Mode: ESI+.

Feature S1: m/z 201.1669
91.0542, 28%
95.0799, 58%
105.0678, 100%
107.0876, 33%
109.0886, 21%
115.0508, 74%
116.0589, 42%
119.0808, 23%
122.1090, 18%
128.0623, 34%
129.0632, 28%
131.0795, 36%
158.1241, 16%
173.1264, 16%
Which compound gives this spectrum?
No formula scored well. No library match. Retention 16.2 min.

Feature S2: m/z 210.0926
98.0563, 13%
112.0164, 10%
114.0902, 32%
115.0535, 100% C9H7+
121.0582, 7%
126.0434, 7%
138.1238, 11%
139.0536, 11% C11H7+
140.0484, 31% C10H6N+
166.0550, 15%
167.0721, 20%
169.0011, 7%
172.0438, 13%
210.0904, 34% C14H12NO+ (precursor)
Identity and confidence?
Best ion formula, uncertain: C14H12NO+. Retention 18.3 min.
Possible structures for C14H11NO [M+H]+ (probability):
0.19 5H-dibenzo[b,f]azepin-2-ol, Oc1ccc2c(c1)C=Cc1ccccc1N2
0.81 none of these

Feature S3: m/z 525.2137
95.0445, 13%
102.0539, 17% C4H8NO2+
113.0640, 13%
268.0945, 10%
269.1057, 54% C19H13N2+
270.1067, 17%
311.0995, 12% C17H15N2O4+
312.1144, 100% C20H14N3O+
313.1143, 18% C17H17N2O4+
337.1336, 8% C23H17N2O+
338.1214, 10%
424.1616, 12% C26H22N3O3+
507.2125, 11%
525.2192, 27%
Best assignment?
Best ion formula, uncertain: C30H29N4O5+. Class: Indoles and derivatives. Retention 15.7 min.
Possible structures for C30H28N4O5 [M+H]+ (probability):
0.15 COC(=O)N(C)C1CC2OC(C)(C1OC)n1c3ccccc3c3c4c(c5c6ccccc6n2c5c31)C(=O)NC4
0.85 none of these

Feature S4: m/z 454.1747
268.1004, 16%
269.1058, 6%
282.1014, 5% C19H12N3+
293.1088, 8% C21H13N2+
295.1222, 23% C21H15N2+
296.1320, 5%
306.1151, 9%
311.1100, 4%
323.1175, 16% C22H15N2O+
348.1148, 10% C23H14N3O+
366.1244, 19% C23H16N3O2+
367.1273, 8%
452.1606, 5%
454.1733, 100% C27H24N3O4+ (precursor)
Identity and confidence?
Best ion formula, uncertain: C27H24N3O4+. Retention 18.1 min.
Possible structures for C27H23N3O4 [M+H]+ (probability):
0.38 COC1C(O)CC2OC1(C)n1c3ccccc3c3c4c(c5c6ccccc6n2c5c31)C(O)=NC4
0.05 COC1C(O)CC2OC1(C)n1c3ccccc3c3c4c(c5c6ccccc6n2c5c31)CNC4=O
0.57 none of these

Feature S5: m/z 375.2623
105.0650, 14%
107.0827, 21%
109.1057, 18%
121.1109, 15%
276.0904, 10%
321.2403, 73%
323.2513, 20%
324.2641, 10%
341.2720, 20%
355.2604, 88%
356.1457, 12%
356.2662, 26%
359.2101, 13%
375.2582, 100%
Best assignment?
Mass differences fit H2S to 341.2720. No formula scored well. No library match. Retention 17.3 min.

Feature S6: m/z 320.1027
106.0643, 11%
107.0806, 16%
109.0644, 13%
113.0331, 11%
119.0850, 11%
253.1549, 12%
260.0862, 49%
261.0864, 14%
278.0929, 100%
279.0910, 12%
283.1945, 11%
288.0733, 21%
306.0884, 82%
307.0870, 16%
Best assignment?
Mass differences fit CH4O to 288.0733, C2H2O to 278.0929. No formula scored well. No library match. Retention 18.3 min.

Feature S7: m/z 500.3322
110.0590, 100% C6H8NO+
111.0619, 7%
324.1084, 3%
367.1823, 4%
427.2937, 10%
428.2924, 4%
446.3145, 4%
464.3090, 3%
482.3221, 4%
483.3211, 5%
498.1770, 4%
500.3371, 57% C30H46NO5+ (precursor)
Best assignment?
Best ion formula, uncertain: C30H46NO5+. This scan alone may not settle the call. Retention 18.4 min.

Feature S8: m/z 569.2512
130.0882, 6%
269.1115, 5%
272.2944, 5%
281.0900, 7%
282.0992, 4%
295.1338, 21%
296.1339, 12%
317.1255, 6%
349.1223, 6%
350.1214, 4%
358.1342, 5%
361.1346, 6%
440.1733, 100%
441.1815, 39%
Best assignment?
Best ion formula, uncertain: C29H32F3N6O3+. Retention 18.2 min.
Possible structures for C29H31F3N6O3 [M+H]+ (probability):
0.12 Cc1cc(Nc2cc(C(F)(F)F)ccn2)nc(-c2ccc(N3CCCC(C(=O)N4CCCC(C(=O)O)C4)C3)nc2)c1
0.07 Cc1cc(Nc2cc(C(F)(F)F)ccn2)nc(-c2ccc(N3CCC(C(=O)N4CCC(C(=O)O)CC4)CC3)nc2)c1
0.06 Cc1cc(Nc2nccc(C(F)(F)F)n2)cc(-c2ccc(N3CCCC(C(=O)N4CCCC(C(=O)O)C4)C3)nc2)c1
0.75 none of these

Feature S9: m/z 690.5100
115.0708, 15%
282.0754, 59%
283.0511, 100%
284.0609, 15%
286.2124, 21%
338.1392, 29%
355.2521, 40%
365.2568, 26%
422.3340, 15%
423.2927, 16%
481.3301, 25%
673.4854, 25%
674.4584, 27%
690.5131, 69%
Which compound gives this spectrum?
Mass differences fit NH3 to 673.4854. No formula scored well. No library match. Retention 16.5 min.

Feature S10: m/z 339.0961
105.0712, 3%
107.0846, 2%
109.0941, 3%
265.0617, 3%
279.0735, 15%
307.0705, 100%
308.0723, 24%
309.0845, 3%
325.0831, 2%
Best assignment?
Mass differences fit CH4O to 307.0705, C2H4O2 to 279.0735. No formula scored well. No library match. Retention 18.0 min.

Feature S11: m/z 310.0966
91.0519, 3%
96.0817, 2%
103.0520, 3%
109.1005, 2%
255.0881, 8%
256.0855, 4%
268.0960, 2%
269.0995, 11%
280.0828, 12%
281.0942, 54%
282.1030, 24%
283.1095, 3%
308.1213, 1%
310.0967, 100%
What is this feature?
Mass differences fit CH2O to 280.0828. Formula candidates: C20H12N3O+ (63% of fragment height). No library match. Retention 16.0 min.

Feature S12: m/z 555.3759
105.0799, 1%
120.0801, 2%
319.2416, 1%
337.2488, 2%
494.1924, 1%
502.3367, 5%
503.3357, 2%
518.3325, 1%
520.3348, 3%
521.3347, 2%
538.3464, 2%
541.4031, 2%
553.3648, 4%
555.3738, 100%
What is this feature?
Mass differences fit NH3 to 538.3464, H2O + NH3 to 520.3348. Formula candidates: C33H51N2O5+ (71% of fragment height). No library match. Retention 18.0 min.

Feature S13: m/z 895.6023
321.2593, 13%
338.2626, 11%
339.2604, 25% C19H35N2O3+
353.2427, 13%
414.2934, 68%
415.2891, 25%
431.2785, 10% C26H39O5+
432.3084, 100% C26H42NO4+
433.3238, 28%
448.3149, 13% C30H42NO2+
449.3089, 23%
450.3050, 19% C22H44NO8+
460.3050, 11% C27H42NO5+
539.2164, 11%
Identity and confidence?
Best ion formula, uncertain: C52H83N2O10+. This ion alone may not settle the call. Retention 15.5 min.

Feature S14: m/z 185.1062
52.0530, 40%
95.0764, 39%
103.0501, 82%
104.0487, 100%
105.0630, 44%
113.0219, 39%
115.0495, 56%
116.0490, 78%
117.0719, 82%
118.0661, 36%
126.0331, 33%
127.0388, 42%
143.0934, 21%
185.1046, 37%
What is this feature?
Mass differences fit C2H2O to 143.0934, C3H9N to 126.0331. No formula scored well. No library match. Retention 17.5 min.

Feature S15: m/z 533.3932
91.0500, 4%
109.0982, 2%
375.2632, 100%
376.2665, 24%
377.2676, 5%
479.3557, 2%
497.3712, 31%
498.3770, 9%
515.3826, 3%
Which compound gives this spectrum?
Mass differences fit 2 H2O to 497.3712. Formula candidates: C31H53N2O5+ (94% of fragment height). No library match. Retention 17.3 min.

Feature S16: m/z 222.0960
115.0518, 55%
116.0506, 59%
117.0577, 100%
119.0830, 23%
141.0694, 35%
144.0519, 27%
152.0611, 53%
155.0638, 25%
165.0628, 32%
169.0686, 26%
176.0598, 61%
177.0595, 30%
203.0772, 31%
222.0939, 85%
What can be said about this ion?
No formula scored well. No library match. Retention 15.9 min.

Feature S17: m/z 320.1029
231.0798, 6% C17H11O+
232.0839, 5% C15H10N3+
243.2022, 5%
260.0845, 44%
261.0717, 6%
278.0921, 67% C16H12N3O2+
283.1709, 4%
288.0762, 21% C17H10N3O2+
289.0708, 4%
301.1981, 6%
306.0873, 100% C17H12N3O3+
307.0990, 19%
307.2031, 5%
320.1016, 28% C18H14N3O3+ (precursor)
Best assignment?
Best ion formula, uncertain: C18H14N3O3+. Retention 17.4 min.

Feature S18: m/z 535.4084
102.0883, 11%
105.0809, 4%
107.0840, 9% C8H11+
144.0992, 4%
321.2555, 4% C19H33N2O2+
375.2660, 11% C22H35N2O3+
376.2691, 6%
467.2727, 12%
499.3874, 100% C31H51N2O3+
500.3905, 33%
517.3937, 66% C31H53N2O4+
518.3992, 23%
519.4021, 5%
535.4121, 39% C31H55N2O5+ (precursor)
Which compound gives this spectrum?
C31H55N2O5+; most likely C31H54N2O5 as [M+H]+. No structure assigned. Class: Steroids and steroid derivatives. Retention 18.0 min.
Possible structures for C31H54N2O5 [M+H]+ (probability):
0.06 CC(=O)N(O)CCCCCNC(=O)CCC(C)C1CCC2C3C(O)CC4CC(O)CCC4(C)C3CCC12C (in silico)
0.05 CC(=O)N(O)CCCCCNC(=O)CCC(C)C1CCC2C3CCC4CC(O)CCC4(C)C3CC(O)C12C (in silico)
0.89 none of these

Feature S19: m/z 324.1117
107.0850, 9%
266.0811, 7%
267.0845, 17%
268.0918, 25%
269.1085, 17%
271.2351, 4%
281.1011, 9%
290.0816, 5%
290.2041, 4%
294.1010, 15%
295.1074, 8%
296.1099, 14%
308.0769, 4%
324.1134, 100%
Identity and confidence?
Mass differences fit CH2O to 294.1010. No formula scored well. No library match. Retention 18.2 min.

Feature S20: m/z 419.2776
105.0652, 18%
305.2265, 16% C23H29+
323.2357, 57% C23H31O+
324.2334, 23%
333.2190, 15% C24H29O+
341.2491, 8% C23H33O2+
351.2305, 92% C24H31O2+
352.2299, 20%
353.2310, 7%
369.2420, 100% C24H33O3+
370.2366, 21%
383.2573, 23% C25H35O3+
387.2516, 44% C24H35O4+
419.2835, 12%
Which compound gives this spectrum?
C25H39O5+; most likely C25H38O5 as [M+H]+. No structure assigned. Class: Steroids and steroid derivatives. Retention 17.8 min.
Possible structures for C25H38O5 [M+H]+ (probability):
0.10 COC(=O)CCC(C)C1CCC2C3C(=O)CC4CC(O)CCC4(C)C3CC(=O)C12C (in silico)
0.05 COC(=O)CCC(C)C1CCC2C3CCC4CC(O)CCC4(C)C34OC4C(=O)C12C
0.85 none of these

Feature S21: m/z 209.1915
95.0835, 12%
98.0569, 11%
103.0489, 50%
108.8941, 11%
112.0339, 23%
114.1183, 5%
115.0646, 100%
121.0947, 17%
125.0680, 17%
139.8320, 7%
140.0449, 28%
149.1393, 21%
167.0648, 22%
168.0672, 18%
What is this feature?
No formula scored well. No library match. Retention 17.9 min.

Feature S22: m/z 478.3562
107.0817, 5%
119.0834, 9% C9H11+
131.0898, 6%
277.1894, 4%
279.1420, 4%
337.1125, 4%
428.1459, 5%
442.3301, 100% C28H44NO3+
443.1931, 4%
443.3387, 15%
458.1615, 4%
460.3437, 33% C28H46NO4+
461.3387, 8%
476.2475, 5%
Which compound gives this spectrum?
Best ion formula, uncertain: C28H48NO5+. Retention 17.7 min.

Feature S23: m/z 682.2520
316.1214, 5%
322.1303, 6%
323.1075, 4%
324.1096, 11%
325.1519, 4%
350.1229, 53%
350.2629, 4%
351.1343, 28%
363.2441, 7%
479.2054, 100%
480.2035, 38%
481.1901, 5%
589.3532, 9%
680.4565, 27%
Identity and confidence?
Formula candidates: C35H40NO13+ (75% of fragment height); C28H44NO18+ (75% of fragment height). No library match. Retention 17.6 min.

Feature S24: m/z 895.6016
285.0822, 18% C9H17O10+
309.2533, 13%
310.2609, 10%
350.1302, 23%
351.1292, 6%
355.2591, 6%
356.2776, 6% C20H38NO4+
391.1602, 14%
448.3063, 56% C26H42NO5+
449.3055, 36%
450.3144, 20%
451.3114, 8%
479.2063, 100%
480.2082, 13%
Best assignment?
Best ion formula, uncertain: C52H83N2O10+. This ion alone may not settle the call. Retention 15.8 min.

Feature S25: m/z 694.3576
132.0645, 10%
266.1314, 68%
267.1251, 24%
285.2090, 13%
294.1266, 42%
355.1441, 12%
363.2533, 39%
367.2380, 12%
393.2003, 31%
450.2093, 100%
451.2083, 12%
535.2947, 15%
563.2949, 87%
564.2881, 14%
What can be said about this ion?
Small ions: 132.0645 C5H10NO3+. Formula candidates: C39H52NO10+ (97% of fragment height). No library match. Retention 17.2 min.

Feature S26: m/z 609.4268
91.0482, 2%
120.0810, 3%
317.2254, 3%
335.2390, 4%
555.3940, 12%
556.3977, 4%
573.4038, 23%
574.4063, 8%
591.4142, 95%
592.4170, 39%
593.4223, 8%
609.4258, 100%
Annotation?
Mass differences fit H2O to 591.4142, 2 H2O to 573.4038, 3 H2O to 555.3940. Formula candidates: C37H57N2O5+ (93% of fragment height). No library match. Retention 16.6 min.

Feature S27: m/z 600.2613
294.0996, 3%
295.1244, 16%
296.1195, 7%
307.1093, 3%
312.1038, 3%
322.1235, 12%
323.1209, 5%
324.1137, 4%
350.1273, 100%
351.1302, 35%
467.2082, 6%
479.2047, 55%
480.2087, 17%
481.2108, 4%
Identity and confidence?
Formula candidates: C28H42NO13+ (100% of fragment height). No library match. Retention 15.6 min.

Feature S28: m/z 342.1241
105.0633, 6%
240.2338, 7%
255.0888, 11% C18H11N2+
273.1091, 6%
280.0826, 9% C19H10N3+
281.0927, 100%
282.1000, 84% C19H12N3+
283.0907, 53%
284.0891, 23%
299.1137, 16% C20H15N2O+
310.0994, 99% C20H12N3O+
311.0985, 31%
312.1045, 7%
342.1218, 94% C21H16N3O2+ (precursor)
Identity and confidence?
C21H16N3O2+; most likely C21H15N3O2 as [M+H]+. No structure assigned. Retention 16.0 min.
Possible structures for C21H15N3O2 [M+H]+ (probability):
0.21 COC(=O)c1cc2c([nH]c3ccccc32)c(-c2c[nH]c3ccccc23)n1
0.79 none of these

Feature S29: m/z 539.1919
99.0041, 13%
116.0349, 15% C4H6NO3+
268.0983, 12%
269.1061, 52% C19H13N2+
307.1166, 9%
312.1119, 100% C20H14N3O+
313.1169, 22%
337.1345, 11%
338.1316, 13%
350.1278, 15% C23H16N3O+
362.1341, 8%
380.1412, 12%
424.1611, 26% C26H22N3O3+
425.1648, 8%
What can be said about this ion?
C30H27N4O6+; most likely C30H26N4O6 as [M+H]+. No structure assigned. Class: Indoles and derivatives. Retention 15.9 min.

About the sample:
Source: Bacillus subtilis
Acquired on: micrOTOF-Q II
Preparation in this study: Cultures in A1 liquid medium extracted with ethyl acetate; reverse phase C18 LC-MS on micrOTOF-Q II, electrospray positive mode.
Medium: A1 liquid medium
Material: bacterial culture extract
Insecticidal activity class: A
Method: C18 reverse phase, ESI positive, micrOTOF-Q II
Extract: ethyl acetate
Title: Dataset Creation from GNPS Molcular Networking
